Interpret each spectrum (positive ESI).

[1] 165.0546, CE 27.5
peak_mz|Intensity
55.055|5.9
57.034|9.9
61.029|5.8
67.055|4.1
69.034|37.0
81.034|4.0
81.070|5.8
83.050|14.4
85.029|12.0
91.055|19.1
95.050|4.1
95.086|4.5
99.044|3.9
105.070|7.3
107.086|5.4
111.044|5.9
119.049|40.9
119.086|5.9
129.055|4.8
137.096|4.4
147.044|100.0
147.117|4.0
Precursor loses H2O to 147.044, CH2O2 to 119.049, C2H2O3 to 91.055. Low-mass fragments fit 111.044 C6H7O2+, 105.070 C8H9+, 91.055 C7H7+, 85.029 C4H5O2+, 83.050 C5H7O+, 81.070 C6H9+.

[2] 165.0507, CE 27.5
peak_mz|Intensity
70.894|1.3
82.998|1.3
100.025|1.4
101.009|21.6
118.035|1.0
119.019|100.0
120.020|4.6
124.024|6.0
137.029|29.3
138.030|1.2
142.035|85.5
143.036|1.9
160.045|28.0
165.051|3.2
Likely magnesium adduct ion: MgC6H9N2O2+.

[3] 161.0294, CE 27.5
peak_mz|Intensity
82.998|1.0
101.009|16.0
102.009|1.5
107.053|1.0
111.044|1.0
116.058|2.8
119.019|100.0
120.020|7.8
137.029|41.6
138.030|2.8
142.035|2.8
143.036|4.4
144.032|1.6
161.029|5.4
Likely magnesium adduct ion: MgC4H9O5+.

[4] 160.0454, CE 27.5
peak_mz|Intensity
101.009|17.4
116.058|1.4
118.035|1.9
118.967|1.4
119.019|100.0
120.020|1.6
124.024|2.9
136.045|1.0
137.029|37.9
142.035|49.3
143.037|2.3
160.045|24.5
Likely magnesium adduct ion: MgC4H10NO4+.

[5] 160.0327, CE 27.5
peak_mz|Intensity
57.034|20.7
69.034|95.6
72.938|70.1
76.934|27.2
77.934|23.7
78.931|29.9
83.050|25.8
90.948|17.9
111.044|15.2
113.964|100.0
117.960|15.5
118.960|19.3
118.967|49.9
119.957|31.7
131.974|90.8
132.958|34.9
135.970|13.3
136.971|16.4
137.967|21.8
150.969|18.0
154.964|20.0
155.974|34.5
Likely inorganic or metal-containing ion.

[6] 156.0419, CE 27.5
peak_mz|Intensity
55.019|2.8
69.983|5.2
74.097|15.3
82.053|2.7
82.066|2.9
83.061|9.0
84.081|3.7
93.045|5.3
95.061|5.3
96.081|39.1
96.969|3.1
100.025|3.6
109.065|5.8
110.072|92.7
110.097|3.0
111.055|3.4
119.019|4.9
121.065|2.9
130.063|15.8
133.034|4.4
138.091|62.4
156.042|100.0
Low-mass fragments fit 93.045 C5H5N2+.

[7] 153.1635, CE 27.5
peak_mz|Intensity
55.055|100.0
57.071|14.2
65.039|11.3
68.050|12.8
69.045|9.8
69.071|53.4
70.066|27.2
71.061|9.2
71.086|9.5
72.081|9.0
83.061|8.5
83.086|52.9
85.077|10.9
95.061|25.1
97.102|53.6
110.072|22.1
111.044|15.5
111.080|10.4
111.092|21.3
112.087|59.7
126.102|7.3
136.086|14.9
Precursor loses C4H8 to 97.102. Low-mass fragments fit 97.102 C7H13+, 83.086 C6H11+, 71.086 C5H11+, 69.071 C5H9+.

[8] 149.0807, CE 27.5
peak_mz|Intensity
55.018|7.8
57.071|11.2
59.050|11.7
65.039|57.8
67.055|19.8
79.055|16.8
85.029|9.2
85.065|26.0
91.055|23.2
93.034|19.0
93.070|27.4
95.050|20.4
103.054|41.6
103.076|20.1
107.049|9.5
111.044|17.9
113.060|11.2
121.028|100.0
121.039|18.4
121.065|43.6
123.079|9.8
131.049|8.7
Ion formula C6H13O4+; adduct and structure open.

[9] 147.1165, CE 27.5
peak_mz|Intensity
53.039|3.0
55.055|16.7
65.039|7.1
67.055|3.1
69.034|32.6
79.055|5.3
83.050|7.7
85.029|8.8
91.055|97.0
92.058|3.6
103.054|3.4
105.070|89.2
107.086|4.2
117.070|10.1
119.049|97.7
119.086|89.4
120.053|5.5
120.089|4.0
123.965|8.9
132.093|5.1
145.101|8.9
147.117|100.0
Ion formula C11H15+; adduct and structure open.
Peak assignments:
- 55.055 = C4H7+ loss of C7H8
- 65.039 = C5H5+ loss of C6H10
- 79.055 = C6H7+ loss of C5H8
- 91.055 = C7H7+ loss of C4H8
- 105.070 = C8H9+ loss of C3H6
- 107.086 = C8H11+ loss of C3H4
- 117.070 = C9H9+ loss of C2H6
- 119.086 = C9H11+ loss of C2H4
- 147.117 = C11H15+ (precursor)

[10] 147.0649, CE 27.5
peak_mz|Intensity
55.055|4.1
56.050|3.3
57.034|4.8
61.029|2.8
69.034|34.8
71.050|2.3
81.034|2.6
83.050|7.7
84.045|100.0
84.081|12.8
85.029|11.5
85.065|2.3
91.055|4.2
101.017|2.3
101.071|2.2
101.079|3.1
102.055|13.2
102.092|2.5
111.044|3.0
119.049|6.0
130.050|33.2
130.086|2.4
Low-mass fragments fit 102.055 C4H8NO2+, 85.029 C4H5O2+, 84.081 C5H10N+, 84.045 C4H6NO+, 83.050 C5H7O+, 69.034 C4H5O+.

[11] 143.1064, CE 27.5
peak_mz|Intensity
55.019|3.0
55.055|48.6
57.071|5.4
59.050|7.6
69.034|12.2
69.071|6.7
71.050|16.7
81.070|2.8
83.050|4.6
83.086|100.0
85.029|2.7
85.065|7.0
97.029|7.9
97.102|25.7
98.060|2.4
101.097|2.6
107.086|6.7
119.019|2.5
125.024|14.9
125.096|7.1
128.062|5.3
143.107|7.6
Ion C8H15O2+, likely [M+H]+ of C8H14O2; structure open.
Peak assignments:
- 55.055 = C4H7+ loss of C4H8O2
- 57.071 = C4H9+ loss of C4H6O2
- 59.050 = C3H7O+ loss of C5H8O
- 69.034 = C4H5O+ loss of C4H10O
- 69.071 = C5H9+ loss of C3H6O2
- 71.050 = C4H7O+ loss of C4H8O
- 83.050 = C5H7O+ loss of C3H8O
- 83.086 = C6H11+ loss of C2H4O2
- 85.065 = C5H9O+ loss of C3H6O
- 97.102 = C7H13+ loss of CH2O2
- 107.086 = C8H11+ loss of 2 H2O
- 125.096 = C8H13O+ loss of H2O
- 143.107 = C8H15O2+ (precursor)

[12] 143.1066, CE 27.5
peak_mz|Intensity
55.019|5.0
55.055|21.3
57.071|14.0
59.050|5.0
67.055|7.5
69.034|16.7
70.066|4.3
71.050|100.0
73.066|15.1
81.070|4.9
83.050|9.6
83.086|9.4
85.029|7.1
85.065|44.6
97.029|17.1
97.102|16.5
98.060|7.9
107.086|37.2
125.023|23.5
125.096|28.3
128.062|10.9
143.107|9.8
Ion C8H15O2+, likely [M+H]+ of C8H14O2; structure open.
Peak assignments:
- 55.019 = C3H3O+ loss of C5H12O
- 55.055 = C4H7+ loss of C4H8O2
- 57.071 = C4H9+ loss of C4H6O2
- 59.050 = C3H7O+ loss of C5H8O
- 67.055 = C5H7+ loss of C3H8O2
- 69.034 = C4H5O+ loss of C4H10O
- 71.050 = C4H7O+ loss of C4H8O
- 73.066 = C4H9O+ loss of C4H6O
- 81.070 = C6H9+ loss of C2H6O2
- 83.050 = C5H7O+ loss of C3H8O
- 83.086 = C6H11+ loss of C2H4O2
- 85.029 = C4H5O2+ loss of C4H10
- 85.065 = C5H9O+ loss of C3H6O
- 97.102 = C7H13+ loss of CH2O2
- 107.086 = C8H11+ loss of 2 H2O
- 125.096 = C8H13O+ loss of H2O
- 143.107 = C8H15O2+ (precursor)

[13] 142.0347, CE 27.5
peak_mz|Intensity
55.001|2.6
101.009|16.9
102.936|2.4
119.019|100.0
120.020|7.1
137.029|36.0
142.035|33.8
Likely magnesium adduct ion: MgC4H8NO3+.

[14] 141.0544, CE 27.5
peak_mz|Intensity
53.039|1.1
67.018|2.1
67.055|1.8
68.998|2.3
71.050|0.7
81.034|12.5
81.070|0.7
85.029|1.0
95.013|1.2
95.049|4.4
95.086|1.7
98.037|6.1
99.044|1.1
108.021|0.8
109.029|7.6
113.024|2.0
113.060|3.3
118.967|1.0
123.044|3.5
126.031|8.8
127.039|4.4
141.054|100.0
[M+H]+ of C7H8O3; best candidate, uncertain: 5-Methoxyresorcinol, COc1cc(O)cc(O)c1.
Peak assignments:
- 53.039 = C4H5+ loss of C3H4O3
- 67.018 = C4H3O+ loss of C3H6O2
- 67.055 = C5H7+ loss of C2H2O3
- 68.998 = C3HO2+ loss of C4H8O
- 71.050 = C4H7O+ loss of C3H2O2
- 81.034 = C5H5O+ loss of C2H4O2
- 85.029 = C4H5O2+ loss of C3H4O
- 95.013 = C5H3O2+ loss of C2H6O
- 95.049 = C6H7O+ loss of CH2O2
- 99.044 = C5H7O2+ loss of C2H2O
- 109.029 = C6H5O2+ loss of CH4O
- 113.024 = C5H5O3+ loss of C2H4
- 113.060 = C6H9O2+ loss of CO
- 123.044 = C7H7O2+ loss of H2O
- 126.031 = C6H6O3+•
- 127.039 = C6H7O3+ loss of CH2
- 141.054 = C7H9O3+ (precursor)
Ranked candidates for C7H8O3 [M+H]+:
- 5-Methoxyresorcinol, COc1cc(O)cc(O)c1, p=68%
- other, p=32%

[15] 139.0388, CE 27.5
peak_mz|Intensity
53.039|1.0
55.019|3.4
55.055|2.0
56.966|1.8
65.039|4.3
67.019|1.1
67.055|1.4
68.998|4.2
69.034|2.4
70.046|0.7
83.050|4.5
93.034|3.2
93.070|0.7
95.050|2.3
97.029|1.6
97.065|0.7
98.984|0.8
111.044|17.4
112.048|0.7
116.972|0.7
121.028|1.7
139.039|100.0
Ion C7H7O3+, likely [M+H]+ of C7H6O3; structure open.
Peak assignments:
- 53.039 = C4H5+ loss of C3H2O3
- 55.019 = C3H3O+ loss of C4H4O2
- 55.055 = C4H7+ loss of C3O3
- 65.039 = C5H5+ loss of C2H2O3
- 67.019 = C4H3O+ loss of C3H4O2
- 67.055 = C5H7+ loss of C2O3
- 68.998 = C3HO2+ loss of C4H6O
- 69.034 = C4H5O+ loss of C3H2O2
- 83.050 = C5H7O+ loss of C2O2
- 93.034 = C6H5O+ loss of CH2O2
- 95.050 = C6H7O+ loss of CO2
- 97.029 = C5H5O2+ loss of C2H2O
- 111.044 = C6H7O2+ loss of CO
- 121.028 = C7H5O2+ loss of H2O
- 139.039 = C7H7O3+ (precursor)
Ranked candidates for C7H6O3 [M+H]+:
- 3,6-dihydroxycyclohepta-2,4,6-trien-1-one, O=c1cc(O)ccc(O)c1, p=13%
- 6-methyl-4-oxopyran-2-carbaldehyde, Cc1cc(=O)cc(C=O)o1, p=10%
- 2-ethenyl-3-hydroxypyran-4-one, C=Cc1occc(=O)c1O, p=6%
- 3-ethenyl-4-hydroxypyran-2-one, C=Cc1c(O)ccoc1=O, p=4%
- other, p=67%

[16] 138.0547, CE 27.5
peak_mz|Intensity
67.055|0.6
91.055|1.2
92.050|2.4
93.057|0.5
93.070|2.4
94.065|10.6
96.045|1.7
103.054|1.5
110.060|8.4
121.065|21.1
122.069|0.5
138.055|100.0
Ion formula C7H8NO2+; adduct and structure open.

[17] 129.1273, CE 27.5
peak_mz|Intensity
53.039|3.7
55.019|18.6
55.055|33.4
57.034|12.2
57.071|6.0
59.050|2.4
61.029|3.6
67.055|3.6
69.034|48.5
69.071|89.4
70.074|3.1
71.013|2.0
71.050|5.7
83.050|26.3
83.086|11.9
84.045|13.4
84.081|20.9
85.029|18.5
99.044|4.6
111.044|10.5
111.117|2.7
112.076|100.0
Precursor loses C2H6O to 83.086. Low-mass fragments fit 84.081 C5H10N+, 83.086 C6H11+, 71.050 C4H7O+, 69.071 C5H9+.

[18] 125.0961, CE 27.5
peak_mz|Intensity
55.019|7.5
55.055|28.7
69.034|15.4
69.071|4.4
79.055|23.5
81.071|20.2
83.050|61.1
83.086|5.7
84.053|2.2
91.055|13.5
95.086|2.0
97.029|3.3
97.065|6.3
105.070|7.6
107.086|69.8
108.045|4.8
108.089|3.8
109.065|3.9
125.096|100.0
Ion C8H13O+, likely [M+H]+ of C8H12O; structure open.
Peak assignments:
- 55.019 = C3H3O+ loss of C5H10
- 55.055 = C4H7+ loss of C4H6O
- 69.034 = C4H5O+ loss of C4H8
- 69.071 = C5H9+ loss of C3H4O
- 79.055 = C6H7+ loss of C2H6O
- 81.071 = C6H9+ loss of C2H4O
- 83.050 = C5H7O+ loss of C3H6
- 83.086 = C6H11+ loss of C2H2O
- 91.055 = C7H7+ loss of CH6O
- 97.065 = C6H9O+ loss of C2H4
- 107.086 = C8H11+ loss of H2O
- 109.065 = C7H9O+ loss of CH4
- 125.096 = C8H13O+ (precursor)
Ranked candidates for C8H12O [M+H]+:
- 2,4-dimethylcyclohex-2-en-1-one, CC1=CC(C)CCC1=O, p=11%
- 3,4-dimethylcyclohex-2-en-1-one, CC1=CC(=O)CCC1C, p=7%
- 1-(5-methylcyclopenten-1-yl)ethanone, CC(=O)C1=CCCC1C, p=3%
- 2,3-Dimethyl-2-cyclohexen-1-one, CC1=C(C)C(=O)CCC1, p=3%
- other, p=76%

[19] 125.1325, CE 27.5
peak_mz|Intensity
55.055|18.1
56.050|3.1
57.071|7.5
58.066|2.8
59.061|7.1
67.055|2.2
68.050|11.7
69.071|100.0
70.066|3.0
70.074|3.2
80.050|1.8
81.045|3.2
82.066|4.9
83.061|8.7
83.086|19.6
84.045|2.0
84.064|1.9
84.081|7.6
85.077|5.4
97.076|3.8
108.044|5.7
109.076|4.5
Tentative composition C9H17+.
Peak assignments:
- 55.055 = C4H7+ loss of C5H10
- 57.071 = C4H9+ loss of C5H8
- 69.071 = C5H9+ loss of C4H8
- 83.086 = C6H11+ loss of C3H6

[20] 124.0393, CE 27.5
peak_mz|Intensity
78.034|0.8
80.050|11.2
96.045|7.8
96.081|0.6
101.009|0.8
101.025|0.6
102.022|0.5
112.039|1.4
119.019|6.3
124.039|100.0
[M+H]+ of C6H5NO2, probably nicotinic acid, O=C(O)c1cccnc1. Class: Pyridines and derivatives.
Peak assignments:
- 78.034 = C5H4N+ loss of CH2O2
- 80.050 = C5H6N+ loss of CO2
- 96.045 = C5H6NO+ loss of CO
- 124.039 = C6H6NO2+ (precursor)
Ranked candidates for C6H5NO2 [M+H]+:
- nicotinic acid, O=C(O)c1cccnc1, p=85%
- 1,4-dihydrofuro[3,4-b]pyrrol-6-one, O=C1OCc2cc[nH]c21, p=4%
- other, p=11%

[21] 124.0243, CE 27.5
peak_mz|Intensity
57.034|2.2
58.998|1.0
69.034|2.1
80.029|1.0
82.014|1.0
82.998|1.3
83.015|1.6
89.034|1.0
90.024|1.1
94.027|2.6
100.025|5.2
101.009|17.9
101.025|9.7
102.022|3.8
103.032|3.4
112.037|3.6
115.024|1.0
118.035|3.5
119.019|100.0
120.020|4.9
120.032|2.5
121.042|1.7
Likely magnesium adduct ion: MgC4H6NO2+.

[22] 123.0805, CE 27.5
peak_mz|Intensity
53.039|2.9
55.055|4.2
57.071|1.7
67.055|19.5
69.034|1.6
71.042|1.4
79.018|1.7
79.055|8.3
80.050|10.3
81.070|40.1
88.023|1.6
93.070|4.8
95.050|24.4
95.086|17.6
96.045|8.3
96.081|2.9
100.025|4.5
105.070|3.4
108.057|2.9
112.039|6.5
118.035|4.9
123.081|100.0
Ion C8H11O+, likely [M+H]+ of C8H10O; structure open.
Peak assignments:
- 53.039 = C4H5+ loss of C4H6O
- 55.055 = C4H7+ loss of C4H4O
- 57.071 = C4H9+ loss of C4H2O
- 67.055 = C5H7+ loss of C3H4O
- 79.018 = C5H3O+ loss of C3H8
- 79.055 = C6H7+ loss of C2H4O
- 81.070 = C6H9+ loss of C2H2O
- 93.070 = C7H9+ loss of CH2O
- 95.050 = C6H7O+ loss of C2H4
- 95.086 = C7H11+ loss of CO
- 105.070 = C8H9+ loss of H2O
- 123.081 = C8H11O+ (precursor)
Ranked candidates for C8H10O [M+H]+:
- 4-Ethylphenol, CCc1ccc(O)cc1, p=6%
- 2-Phenylethanol, OCCc1ccccc1, p=3%
- 2-Ethylphenol, CCc1ccccc1O, p=3%
- other, p=88%
